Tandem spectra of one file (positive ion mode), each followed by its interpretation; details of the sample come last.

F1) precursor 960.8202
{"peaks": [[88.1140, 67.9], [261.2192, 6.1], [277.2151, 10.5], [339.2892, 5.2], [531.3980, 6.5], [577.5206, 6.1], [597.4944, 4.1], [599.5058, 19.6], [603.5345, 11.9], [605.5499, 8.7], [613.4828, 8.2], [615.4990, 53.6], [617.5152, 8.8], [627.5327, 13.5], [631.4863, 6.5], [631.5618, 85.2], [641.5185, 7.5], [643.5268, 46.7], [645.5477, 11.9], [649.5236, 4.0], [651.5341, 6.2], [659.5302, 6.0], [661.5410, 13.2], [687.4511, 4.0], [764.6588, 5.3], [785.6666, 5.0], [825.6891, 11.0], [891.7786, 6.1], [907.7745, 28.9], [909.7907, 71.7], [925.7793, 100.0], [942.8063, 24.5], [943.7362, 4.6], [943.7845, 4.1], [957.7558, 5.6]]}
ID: Tentative composition C59H110NO8+. RT 9.4 min.

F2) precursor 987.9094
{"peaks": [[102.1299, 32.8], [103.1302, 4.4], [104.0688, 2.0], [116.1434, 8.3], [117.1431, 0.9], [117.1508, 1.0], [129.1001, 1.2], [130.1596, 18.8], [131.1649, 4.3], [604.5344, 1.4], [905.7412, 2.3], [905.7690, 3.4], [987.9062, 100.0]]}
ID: Tentative composition C63H120NO6+. The selected precursor is its M+1 isotope peak. RT 10.5 min.

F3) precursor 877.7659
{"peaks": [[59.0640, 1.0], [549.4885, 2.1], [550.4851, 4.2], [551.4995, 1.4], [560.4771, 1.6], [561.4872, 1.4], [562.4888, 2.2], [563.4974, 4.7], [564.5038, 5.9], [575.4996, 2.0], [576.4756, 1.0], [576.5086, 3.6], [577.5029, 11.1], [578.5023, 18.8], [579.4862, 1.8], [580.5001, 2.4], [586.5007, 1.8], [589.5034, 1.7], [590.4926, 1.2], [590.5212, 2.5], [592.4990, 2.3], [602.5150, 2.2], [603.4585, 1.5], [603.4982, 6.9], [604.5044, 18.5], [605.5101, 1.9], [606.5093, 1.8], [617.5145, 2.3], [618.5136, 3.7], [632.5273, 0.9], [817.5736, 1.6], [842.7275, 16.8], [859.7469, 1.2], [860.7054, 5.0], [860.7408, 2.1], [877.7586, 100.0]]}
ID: Neutral losses: NH3 to 860.7408, H2O + NH3 to 842.7275. No confident formula. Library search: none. RT 9.1 min.

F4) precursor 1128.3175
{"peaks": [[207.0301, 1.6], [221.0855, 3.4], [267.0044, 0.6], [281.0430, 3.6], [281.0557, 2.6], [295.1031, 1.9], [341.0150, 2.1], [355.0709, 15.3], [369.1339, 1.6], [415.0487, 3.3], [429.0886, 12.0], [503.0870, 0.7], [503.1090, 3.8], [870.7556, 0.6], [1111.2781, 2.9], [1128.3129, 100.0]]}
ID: Likely siloxane background ion. Estimated probability 0.95. RT 9.9 min.

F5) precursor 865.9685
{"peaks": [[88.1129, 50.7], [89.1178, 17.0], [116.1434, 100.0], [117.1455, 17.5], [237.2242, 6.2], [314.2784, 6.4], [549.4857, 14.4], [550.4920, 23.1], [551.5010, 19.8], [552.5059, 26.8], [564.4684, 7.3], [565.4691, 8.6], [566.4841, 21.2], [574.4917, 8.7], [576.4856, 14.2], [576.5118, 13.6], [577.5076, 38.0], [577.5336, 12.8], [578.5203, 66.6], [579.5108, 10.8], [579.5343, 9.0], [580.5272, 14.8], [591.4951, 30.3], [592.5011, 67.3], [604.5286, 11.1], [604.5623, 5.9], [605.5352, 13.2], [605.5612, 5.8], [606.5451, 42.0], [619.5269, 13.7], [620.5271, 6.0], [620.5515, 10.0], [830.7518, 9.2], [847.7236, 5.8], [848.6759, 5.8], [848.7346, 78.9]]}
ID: Small ions: 116.1434 C7H18N+, 88.1129 C5H14N+. No confident formula. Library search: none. RT 9.7 min.

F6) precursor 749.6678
{"peaks": [[111.1187, 1.8], [293.2488, 1.4], [313.2695, 3.0], [467.4112, 37.6, "C29H55O4+"], [467.4354, 2.7], [493.3813, 2.8], [493.4227, 44.9, "C31H57O4+"], [495.4411, 19.8, "C31H59O4+"], [521.4527, 43.0], [523.4655, 16.6], [549.4916, 35.4, "C35H65O4+"], [562.5135, 3.0], [577.4972, 6.5], [577.5322, 20.2], [732.6543, 1.1], [749.6669, 100.0, "C47H89O6+ (precursor)"]]}
ID: Tentative composition C47H89O6+. This ion alone may not settle the call. Estimated probability 0.58. RT 9.7 min.

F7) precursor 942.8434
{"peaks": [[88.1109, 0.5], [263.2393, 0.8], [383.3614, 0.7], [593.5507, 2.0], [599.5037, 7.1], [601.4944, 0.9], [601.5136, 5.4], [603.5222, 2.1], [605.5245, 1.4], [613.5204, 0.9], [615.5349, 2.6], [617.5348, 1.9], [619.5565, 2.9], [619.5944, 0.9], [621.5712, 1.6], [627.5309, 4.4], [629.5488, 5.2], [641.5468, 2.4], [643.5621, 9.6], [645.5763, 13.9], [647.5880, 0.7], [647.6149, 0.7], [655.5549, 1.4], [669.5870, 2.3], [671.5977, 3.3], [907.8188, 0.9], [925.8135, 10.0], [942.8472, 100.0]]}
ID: Ion formula C60H112NO6+; adduct and structure open. RT 10.9 min.

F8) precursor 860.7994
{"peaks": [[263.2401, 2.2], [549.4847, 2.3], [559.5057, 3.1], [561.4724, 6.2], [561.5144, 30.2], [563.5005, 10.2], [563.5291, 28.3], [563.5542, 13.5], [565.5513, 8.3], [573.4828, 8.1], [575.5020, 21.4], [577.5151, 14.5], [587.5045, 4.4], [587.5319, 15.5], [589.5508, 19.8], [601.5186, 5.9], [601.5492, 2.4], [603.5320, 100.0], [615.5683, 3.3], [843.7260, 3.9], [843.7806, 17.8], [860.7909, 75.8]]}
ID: No confident formula. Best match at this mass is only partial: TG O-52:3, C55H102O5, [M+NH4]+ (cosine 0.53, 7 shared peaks). RT 10.8 min.

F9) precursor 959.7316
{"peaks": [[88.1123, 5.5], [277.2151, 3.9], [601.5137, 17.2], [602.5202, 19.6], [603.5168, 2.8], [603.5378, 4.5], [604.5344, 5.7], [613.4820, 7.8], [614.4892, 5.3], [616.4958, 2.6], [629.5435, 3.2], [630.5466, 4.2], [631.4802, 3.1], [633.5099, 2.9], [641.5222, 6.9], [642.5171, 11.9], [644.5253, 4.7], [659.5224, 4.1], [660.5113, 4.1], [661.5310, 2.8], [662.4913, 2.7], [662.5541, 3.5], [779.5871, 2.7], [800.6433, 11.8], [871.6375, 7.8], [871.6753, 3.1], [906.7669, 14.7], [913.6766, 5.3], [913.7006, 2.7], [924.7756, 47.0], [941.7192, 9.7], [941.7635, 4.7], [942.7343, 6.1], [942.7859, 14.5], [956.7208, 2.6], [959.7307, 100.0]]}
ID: Tentative composition C59H100NaO8+. This ion alone may not settle the call. RT 8.8 min.

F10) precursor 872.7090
{"peaks": [[261.2211, 2.3], [263.2375, 4.1, "C18H31O+"], [313.2729, 2.2], [573.4870, 56.4, "C37H65O4+"], [575.5012, 100.0, "C37H67O4+"], [577.5175, 17.9, "C37H69O4+"], [599.5020, 72.5], [601.5175, 45.5, "C39H69O4+"], [837.7336, 5.4], [855.7423, 43.2]]}
ID: Tentative composition C52H99KNO6+. This ion alone may not settle the call. Estimated probability 0.89. RT 10.2 min.

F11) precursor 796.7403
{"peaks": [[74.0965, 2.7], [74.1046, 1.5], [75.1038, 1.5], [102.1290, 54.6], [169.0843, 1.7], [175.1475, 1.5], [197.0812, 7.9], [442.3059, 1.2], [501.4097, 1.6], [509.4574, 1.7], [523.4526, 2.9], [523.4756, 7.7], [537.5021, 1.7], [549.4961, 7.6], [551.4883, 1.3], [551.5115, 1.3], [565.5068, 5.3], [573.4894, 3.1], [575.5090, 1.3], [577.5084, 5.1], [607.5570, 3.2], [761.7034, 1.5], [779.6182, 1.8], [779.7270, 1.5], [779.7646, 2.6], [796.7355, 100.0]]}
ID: Tentative composition C49H98NO6+. RT 9.4 min.

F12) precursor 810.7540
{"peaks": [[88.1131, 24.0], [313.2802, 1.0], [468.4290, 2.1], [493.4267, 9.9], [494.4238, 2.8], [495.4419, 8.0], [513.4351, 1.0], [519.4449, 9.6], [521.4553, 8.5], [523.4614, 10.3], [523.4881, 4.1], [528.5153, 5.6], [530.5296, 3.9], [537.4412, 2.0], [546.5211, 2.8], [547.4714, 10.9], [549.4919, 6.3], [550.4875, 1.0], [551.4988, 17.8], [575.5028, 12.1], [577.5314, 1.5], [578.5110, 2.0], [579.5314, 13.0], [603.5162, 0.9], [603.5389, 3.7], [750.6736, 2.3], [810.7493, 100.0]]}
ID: Ion formula C50H100NO6+; adduct and structure open. RT 9.7 min.

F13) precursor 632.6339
{"peaks": [[252.2664, 5.9], [264.2678, 59.7, "C18H34N+"], [275.2044, 1.5], [282.2753, 6.9], [293.2102, 7.5], [294.2158, 5.4], [368.3889, 1.7], [602.6174, 3.7], [614.6013, 2.2], [614.6242, 14.8, "C42H80NO+ (loss of H2O)"], [630.6274, 1.6], [632.6329, 100.0]]}
ID: Tentative composition C42H82NO2+. Class: Sphingolipids. This scan alone may not settle the call. Estimated probability 0.82. RT 8.8 min.

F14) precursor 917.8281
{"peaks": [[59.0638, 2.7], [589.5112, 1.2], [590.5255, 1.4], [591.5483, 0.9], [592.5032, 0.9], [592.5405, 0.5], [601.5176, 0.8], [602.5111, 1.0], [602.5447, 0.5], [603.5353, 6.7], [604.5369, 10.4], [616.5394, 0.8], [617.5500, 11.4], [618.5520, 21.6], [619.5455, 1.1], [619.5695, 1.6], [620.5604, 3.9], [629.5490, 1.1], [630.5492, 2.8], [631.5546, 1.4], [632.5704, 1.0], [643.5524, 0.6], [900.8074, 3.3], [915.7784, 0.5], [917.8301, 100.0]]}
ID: Tentative composition C58H110NO6+. The selected precursor is its M+1 isotope peak. RT 10.7 min.

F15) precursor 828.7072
{"peaks": [[161.1299, 1.9], [261.2188, 1.0], [285.2464, 0.8], [527.4084, 10.2, "C32H56NaO4+"], [529.4199, 7.0, "C32H58NaO4+"], [546.4601, 1.1], [549.5038, 1.1], [550.4903, 0.7], [573.4951, 0.7], [574.4870, 1.1], [600.5086, 4.0], [601.5210, 0.8], [602.5258, 0.9], [605.5486, 33.4], [810.6970, 2.7, "C50H93NNaO5+ (loss of H2O)"], [811.7309, 0.8], [828.7106, 100.0, "C50H95NNaO6+ (precursor)"]]}
ID: Tentative composition C50H95NNaO6+. This ion alone may not settle the call. Estimated probability 0.88. RT 9.8 min.

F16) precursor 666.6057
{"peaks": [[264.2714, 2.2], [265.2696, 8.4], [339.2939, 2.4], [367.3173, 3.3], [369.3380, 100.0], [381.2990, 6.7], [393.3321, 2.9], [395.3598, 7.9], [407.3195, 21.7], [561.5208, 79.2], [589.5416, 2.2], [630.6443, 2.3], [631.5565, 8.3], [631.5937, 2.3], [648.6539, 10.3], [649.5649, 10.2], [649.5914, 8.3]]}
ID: Tentative composition C41H80NO5+. This ion alone may not settle the call. RT 9.0 min.

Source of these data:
Species: Homo sapiens
Dose: 1 uM
Time: 7 days
Method: positive ion mode
Material: white adipose tissue
Study: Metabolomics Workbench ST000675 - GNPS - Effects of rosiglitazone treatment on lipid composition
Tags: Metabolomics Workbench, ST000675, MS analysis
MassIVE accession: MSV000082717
